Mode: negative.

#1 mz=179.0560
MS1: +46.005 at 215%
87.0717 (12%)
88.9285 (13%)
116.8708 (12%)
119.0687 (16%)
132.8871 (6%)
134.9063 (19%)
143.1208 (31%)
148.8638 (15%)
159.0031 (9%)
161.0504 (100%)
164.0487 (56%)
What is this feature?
Ion C6H11O6-, likely [M-H]- of C6H12O6; structure open. Some main peaks are unassigned, so the spectrum may be mixed. Eluted at 4024 s. Collision energy 35.

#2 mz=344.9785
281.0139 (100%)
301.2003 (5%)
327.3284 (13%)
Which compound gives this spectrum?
Formula candidates: C8H11O11P2-, score 0.18. The spectrum may be mixed. Eluted at 4008 s. Collision energy 35.

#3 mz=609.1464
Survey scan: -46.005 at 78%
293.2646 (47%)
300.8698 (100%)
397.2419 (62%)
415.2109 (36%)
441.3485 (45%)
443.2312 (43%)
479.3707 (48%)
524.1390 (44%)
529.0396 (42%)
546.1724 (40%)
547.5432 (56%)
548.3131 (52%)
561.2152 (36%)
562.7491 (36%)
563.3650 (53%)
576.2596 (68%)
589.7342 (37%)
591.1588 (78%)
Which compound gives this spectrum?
Best ion formula, uncertain: C27H29O16-. Some main peaks are unassigned, so the spectrum may be mixed. Eluted at 4006 s. Collision energy 35.

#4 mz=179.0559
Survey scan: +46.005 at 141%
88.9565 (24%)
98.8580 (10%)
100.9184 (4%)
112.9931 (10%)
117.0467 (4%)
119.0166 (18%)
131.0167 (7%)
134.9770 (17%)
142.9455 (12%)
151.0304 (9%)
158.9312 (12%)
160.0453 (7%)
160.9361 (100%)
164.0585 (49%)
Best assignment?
Best ion formula, uncertain: C6H11O6-. A better scan would help confirm this. Some main peaks are unassigned, so the spectrum may be mixed. Eluted at 4057 s. Collision energy 35.

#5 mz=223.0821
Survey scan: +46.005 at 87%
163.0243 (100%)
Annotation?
Best ion formula, uncertain: C8H15O7-. Eluted at 4098 s. Collision energy 35.

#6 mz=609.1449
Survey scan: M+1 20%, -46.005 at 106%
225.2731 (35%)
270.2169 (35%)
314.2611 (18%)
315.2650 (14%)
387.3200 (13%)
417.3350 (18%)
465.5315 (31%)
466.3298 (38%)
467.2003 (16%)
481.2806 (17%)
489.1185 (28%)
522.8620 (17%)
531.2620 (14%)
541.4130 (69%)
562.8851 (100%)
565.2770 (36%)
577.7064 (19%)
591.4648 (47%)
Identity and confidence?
Best ion formula, uncertain: C27H29O16-. Some main peaks are unassigned, so the spectrum may be mixed. Eluted at 4060 s. Collision energy 35.

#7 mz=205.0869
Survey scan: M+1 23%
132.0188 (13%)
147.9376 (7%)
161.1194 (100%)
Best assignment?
Best ion formula, uncertain: C12H13O3-. Some main peaks are unassigned, so the spectrum may be mixed. Eluted at 4037 s. Collision energy 35.

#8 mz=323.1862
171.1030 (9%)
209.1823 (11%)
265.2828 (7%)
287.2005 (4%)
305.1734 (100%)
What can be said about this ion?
Best ion formula, uncertain: C18H27O5-. Eluted at 3889 s. Collision energy 35.

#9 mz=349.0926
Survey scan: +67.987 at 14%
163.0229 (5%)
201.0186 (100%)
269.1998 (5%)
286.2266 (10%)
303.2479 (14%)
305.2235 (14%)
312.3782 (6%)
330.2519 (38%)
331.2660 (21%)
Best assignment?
Best ion formula, uncertain: C17H17O8-. Class: Coumarins and derivatives. Eluted at 4071 s. Collision energy 35.

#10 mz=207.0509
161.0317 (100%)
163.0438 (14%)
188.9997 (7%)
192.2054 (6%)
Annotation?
Best ion formula, uncertain: C7H11O7-. Some main peaks are unassigned, so the spectrum may be mixed. Eluted at 4064 s. Collision energy 35.

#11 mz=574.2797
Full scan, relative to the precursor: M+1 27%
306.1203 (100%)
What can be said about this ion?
Formula candidates: C27H45NO10P-, score 0.30. Eluted at 4081 s. Collision energy 35.

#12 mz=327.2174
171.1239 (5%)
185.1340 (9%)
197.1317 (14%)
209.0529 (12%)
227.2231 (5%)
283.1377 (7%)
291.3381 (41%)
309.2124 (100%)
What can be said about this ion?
Best ion formula, uncertain: C18H31O5-. Some main peaks are unassigned, so the spectrum may be mixed. Eluted at 4010 s. Collision energy 35.

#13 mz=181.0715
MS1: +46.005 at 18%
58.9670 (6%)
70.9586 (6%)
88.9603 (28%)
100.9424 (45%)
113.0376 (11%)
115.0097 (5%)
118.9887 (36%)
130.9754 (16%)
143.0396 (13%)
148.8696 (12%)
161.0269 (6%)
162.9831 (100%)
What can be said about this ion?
The ion is C6H13O6-. A better scan would help confirm this. Some main peaks are unassigned, so the spectrum may be mixed. Eluted at 4073 s. Collision energy 35.

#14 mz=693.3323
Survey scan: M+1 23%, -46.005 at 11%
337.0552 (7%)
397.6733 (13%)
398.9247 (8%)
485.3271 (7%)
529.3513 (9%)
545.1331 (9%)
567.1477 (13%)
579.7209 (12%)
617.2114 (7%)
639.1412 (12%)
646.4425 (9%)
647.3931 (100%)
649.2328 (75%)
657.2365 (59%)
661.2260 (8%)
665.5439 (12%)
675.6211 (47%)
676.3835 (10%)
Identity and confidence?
Best ion formula, uncertain: C32H53O16-. A better scan would help confirm this. Some main peaks are unassigned, so the spectrum may be mixed. Eluted at 4013 s. Collision energy 35.

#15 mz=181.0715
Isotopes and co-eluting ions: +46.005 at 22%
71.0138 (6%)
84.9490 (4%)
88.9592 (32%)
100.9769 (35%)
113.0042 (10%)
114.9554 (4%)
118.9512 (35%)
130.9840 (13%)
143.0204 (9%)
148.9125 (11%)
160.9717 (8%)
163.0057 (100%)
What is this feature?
Best ion formula, uncertain: C6H13O6-. Some main peaks are unassigned, so the spectrum may be mixed. Eluted at 3941 s. Collision energy 35.

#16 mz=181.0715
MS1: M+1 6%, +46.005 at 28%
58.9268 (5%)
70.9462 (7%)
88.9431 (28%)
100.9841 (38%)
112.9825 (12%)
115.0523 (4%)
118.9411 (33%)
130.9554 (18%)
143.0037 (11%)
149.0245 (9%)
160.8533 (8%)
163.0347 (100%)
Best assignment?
Best ion formula, uncertain: C6H13O6-. Some main peaks are unassigned, so the spectrum may be mixed. Eluted at 4006 s. Collision energy 35.

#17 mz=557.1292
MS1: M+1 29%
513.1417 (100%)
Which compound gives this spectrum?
Formula candidates: C27H25O13-, score 0.70. The first would be C27H26O13 as [M-H]-. Eluted at 3998 s. Collision energy 35.

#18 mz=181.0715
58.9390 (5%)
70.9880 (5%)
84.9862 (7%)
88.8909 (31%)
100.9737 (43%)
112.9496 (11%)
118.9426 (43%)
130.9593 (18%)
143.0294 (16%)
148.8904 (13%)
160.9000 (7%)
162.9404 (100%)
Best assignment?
Best ion formula, uncertain: C6H13O6-. Some main peaks are unassigned, so the spectrum may be mixed. The spectrum may be mixed. Eluted at 3974 s. Collision energy 35.

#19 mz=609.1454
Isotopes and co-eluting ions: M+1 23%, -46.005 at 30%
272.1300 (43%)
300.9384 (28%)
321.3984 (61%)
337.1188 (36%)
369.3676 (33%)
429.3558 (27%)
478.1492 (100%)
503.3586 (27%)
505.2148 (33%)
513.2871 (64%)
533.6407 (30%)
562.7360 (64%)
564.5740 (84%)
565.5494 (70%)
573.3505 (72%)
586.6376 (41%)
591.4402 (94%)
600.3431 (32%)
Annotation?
Best ion formula, uncertain: C27H29O16-. Some main peaks are unassigned, so the spectrum may be mixed. Eluted at 4096 s. Collision energy 35.

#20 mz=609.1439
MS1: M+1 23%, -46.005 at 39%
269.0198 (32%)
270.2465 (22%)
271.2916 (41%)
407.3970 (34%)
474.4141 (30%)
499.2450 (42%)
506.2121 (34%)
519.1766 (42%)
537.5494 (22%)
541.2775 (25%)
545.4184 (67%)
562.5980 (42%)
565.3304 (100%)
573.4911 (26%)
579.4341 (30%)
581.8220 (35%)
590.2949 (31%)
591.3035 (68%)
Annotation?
The ion is C27H29O16-. A better scan would help confirm this. Some main peaks are unassigned, so the spectrum may be mixed. Eluted at 3939 s. Collision energy 35.

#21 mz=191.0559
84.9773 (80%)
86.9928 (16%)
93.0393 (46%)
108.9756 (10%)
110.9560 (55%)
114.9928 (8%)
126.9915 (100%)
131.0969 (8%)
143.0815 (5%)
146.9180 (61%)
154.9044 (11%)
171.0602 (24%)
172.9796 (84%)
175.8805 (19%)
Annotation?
Best ion formula, uncertain: C7H11O6-. Some main peaks are unassigned, so the spectrum may be mixed. Eluted at 4025 s. Collision energy 35.

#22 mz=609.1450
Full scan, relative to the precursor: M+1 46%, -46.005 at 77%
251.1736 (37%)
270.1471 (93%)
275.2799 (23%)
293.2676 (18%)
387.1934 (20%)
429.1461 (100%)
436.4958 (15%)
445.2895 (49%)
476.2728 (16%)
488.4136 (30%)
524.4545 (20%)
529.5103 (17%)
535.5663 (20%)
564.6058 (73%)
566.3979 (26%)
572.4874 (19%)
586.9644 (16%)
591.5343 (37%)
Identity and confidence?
Best ion formula, uncertain: C27H29O16-. This ion alone may not settle the call. Some main peaks are unassigned, so the spectrum may be mixed. Eluted at 3884 s. Collision energy 35.

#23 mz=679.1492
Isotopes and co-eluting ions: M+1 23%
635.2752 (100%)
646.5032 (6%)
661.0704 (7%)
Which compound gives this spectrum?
Best ion formula, uncertain: C30H31O18-. A better scan would help confirm this. Some main peaks are unassigned, so the spectrum may be mixed. Eluted at 3894 s. Collision energy 35.

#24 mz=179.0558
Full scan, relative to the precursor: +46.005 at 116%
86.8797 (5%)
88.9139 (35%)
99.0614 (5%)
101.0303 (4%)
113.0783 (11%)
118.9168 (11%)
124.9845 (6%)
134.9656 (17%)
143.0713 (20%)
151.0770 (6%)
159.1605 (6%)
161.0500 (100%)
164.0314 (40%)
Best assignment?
Ion C6H11O6-, likely [M-H]- of C6H12O6; structure open. Some main peaks are unassigned, so the spectrum may be mixed. Eluted at 3925 s. Collision energy 35.

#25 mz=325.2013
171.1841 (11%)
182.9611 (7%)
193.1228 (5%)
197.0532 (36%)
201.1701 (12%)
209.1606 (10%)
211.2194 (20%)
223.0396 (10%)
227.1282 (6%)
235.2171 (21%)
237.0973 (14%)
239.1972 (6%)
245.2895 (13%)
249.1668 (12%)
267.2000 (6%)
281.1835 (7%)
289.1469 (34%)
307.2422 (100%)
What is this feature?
Best ion formula, uncertain: C18H29O5-. Some main peaks are unassigned, so the spectrum may be mixed. The spectrum may be mixed. Eluted at 4014 s. Collision energy 35.

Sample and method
Listed for the study as a whole: Petroselinum crispum, blank sample
MS platform: LTQ-FT (Thermo Fisher Scientific)
This injection: treatment: cultivation shelf grown; cultivar: Paramount; tissue: shoot; organism: Petroselinum crispum
Dataset: LC-MS analysis of parsley
